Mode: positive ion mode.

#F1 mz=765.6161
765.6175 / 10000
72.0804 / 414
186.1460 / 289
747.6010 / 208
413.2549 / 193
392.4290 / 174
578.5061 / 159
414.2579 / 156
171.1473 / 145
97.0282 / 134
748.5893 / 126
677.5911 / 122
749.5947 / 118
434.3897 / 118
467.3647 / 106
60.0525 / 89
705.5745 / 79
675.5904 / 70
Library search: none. Formula: undetermined. Mass differences fit NH3 to 748.5893, H2O to 747.6010. Small ions: 72.0804 C4H10N+. RT 212 s.

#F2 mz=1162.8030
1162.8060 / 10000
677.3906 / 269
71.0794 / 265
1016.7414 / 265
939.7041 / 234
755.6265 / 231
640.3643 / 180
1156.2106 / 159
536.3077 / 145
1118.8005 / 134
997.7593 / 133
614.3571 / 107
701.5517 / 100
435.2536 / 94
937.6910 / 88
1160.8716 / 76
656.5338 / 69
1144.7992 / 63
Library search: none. Formula: undetermined. Mass differences fit H2O to 1144.7992, C6H10O4 to 1016.7414. RT 214 s.

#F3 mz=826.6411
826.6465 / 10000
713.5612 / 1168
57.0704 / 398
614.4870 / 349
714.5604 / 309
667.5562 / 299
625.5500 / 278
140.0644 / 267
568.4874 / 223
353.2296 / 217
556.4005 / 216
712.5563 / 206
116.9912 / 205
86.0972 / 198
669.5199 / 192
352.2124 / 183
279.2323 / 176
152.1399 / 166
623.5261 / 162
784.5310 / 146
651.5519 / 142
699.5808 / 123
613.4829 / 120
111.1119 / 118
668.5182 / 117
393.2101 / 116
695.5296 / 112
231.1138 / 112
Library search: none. Formula: undetermined. Small ions: 86.0972 C5H12N+, 57.0704 C4H9+. RT 219 s.

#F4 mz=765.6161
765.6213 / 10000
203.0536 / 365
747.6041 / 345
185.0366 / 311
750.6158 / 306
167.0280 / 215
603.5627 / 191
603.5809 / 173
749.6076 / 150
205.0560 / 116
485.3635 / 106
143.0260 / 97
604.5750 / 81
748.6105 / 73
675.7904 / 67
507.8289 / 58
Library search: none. Formula: undetermined. Mass differences fit H2O to 747.6041, C6H10O5 to 603.5627. RT 221 s.

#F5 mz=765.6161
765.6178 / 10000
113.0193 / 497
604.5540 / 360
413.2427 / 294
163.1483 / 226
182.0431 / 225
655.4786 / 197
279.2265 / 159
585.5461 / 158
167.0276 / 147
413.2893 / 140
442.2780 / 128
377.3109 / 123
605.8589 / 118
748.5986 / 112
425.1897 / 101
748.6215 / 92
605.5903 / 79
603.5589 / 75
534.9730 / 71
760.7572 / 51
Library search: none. Formula: undetermined. Mass differences fit C6H10O5 to 603.5589. Small ions: 163.1483 C12H19+. RT 223 s.

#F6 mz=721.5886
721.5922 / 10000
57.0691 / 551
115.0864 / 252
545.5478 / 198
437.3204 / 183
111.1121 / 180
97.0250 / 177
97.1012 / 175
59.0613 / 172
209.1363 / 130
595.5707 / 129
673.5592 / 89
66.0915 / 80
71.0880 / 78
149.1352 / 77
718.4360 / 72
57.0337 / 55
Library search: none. Tentative formulas, best first: C39H81N2O9+, score 0.17. Small ions: 115.0864 C5H11N2O+, 97.1012 C7H13+, 59.0613 C2H7N2+, 57.0691 C4H9+, 57.0337 C3H5O+. RT 223 s.

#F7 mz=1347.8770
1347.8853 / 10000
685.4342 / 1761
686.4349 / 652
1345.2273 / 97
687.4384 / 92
The ion is C84H126NaO8P2+. This ion alone may not settle the call. RT 226 s.

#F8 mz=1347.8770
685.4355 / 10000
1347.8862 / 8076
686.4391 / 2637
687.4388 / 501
The ion is C84H126NaO8P2+. This ion alone may not settle the call. Some main peaks are unassigned, so the spectrum may be mixed. RT 226 s.

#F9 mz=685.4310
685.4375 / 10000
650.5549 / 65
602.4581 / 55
The ion is C42H63NaO4P+. This ion alone may not settle the call. RT 228 s.

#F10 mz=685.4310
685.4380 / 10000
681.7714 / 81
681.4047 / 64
Ion formula probably C42H63NaO4P+. This ion alone may not settle the call. RT 228 s.

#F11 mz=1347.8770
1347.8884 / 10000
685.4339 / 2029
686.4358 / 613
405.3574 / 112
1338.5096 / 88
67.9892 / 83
The ion is C84H126NaO8P2+. This ion alone may not settle the call. RT 228 s.

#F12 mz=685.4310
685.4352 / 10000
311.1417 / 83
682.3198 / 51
[M+Na]+ of C42H63O4P, probably Tris(2,4-di-tert-butylphenyl)phosphate, CC(C)(C)c1ccc(OP(=O)(Oc2ccc(C(C)(C)C)cc2C(C)(C)C)Oc2ccc(C(C)(C)C)cc2C(C)(C)C)c(C(C)(C)C)c1. This ion alone may not settle the call. Confidence 0.77. RT 229 s.

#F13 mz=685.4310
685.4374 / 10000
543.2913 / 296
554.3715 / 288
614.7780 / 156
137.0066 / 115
The ion is C42H63NaO4P+. This ion alone may not settle the call. RT 229 s.

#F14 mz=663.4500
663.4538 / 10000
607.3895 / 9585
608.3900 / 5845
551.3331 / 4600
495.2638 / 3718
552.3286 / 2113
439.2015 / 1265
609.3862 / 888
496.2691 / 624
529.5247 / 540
Likely formula C42H63O4P ([M+H]+, ion C42H64O4P+). This scan alone may not settle the call. Confidence 0.85. RT 229 s.
Peak formulas, by exact mass: 663.4538 precursor; 607.3895 C38H56O4P+ (C4H8 lost); 495.2638 C30H40O4P+ (C12H24 lost); 439.2015 C26H32O4P+
Structure candidates for C42H63O4P [M+H]+, most likely first: Tris(2,4-di-tert-butylphenyl)phosphate, CC(C)(C)c1ccc(OP(=O)(Oc2ccc(C(C)(C)C)cc2C(C)(C)C)Oc2ccc(C(C)(C)C)cc2C(C)(C)C)c(C(C)(C)C)c1 (22%); tris(2,5-ditert-butylphenyl) phosphate, CC(C)(C)c1ccc(C(C)(C)C)c(OP(=O)(Oc2cc(C(C)(C)C)ccc2C(C)(C)C)Oc2cc(C(C)(C)C)ccc2C(C)(C)C)c1 (4%); CC(C)(C)c1cc(OP(=O)(Oc2ccc(C(C)(C)C)cc2C(C)(C)C)Oc2ccc(C(C)(C)C)cc2C(C)(C)C)cc(C(C)(C)C)c1 (3%); something else (71%)

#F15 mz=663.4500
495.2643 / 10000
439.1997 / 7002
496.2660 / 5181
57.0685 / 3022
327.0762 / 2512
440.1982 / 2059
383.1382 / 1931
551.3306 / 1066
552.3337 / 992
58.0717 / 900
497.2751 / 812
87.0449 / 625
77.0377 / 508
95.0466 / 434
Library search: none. Formula: undetermined. Small ions: 87.0449 C4H7O2+, 57.0685 C4H9+. RT 229 s.

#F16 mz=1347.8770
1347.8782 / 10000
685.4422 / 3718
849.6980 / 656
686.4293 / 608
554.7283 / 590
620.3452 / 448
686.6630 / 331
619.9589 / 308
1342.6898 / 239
The ion is C84H126NaO8P2+. This ion alone may not settle the call. RT 229 s.

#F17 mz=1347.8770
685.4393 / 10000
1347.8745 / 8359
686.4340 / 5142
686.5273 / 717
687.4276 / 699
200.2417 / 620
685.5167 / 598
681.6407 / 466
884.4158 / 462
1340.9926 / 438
The ion is C84H126NaO8P2+. This ion alone may not settle the call. Some main peaks are unassigned, so the spectrum may be mixed. RT 229 s.

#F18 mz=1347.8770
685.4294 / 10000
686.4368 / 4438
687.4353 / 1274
The ion is C84H126NaO8P2+. This ion alone may not settle the call. Some main peaks are unassigned, so the spectrum may be mixed. RT 230 s.

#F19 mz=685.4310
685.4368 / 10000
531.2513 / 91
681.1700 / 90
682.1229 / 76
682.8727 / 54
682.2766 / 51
The ion is C42H63NaO4P+. This ion alone may not settle the call. RT 231 s.

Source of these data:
Organism or sample type: Antarctic bacteria
MS platform: Agilent QTOF
Treatment: sodium nitroprusside (SNP)
Medium: SCA
Dataset: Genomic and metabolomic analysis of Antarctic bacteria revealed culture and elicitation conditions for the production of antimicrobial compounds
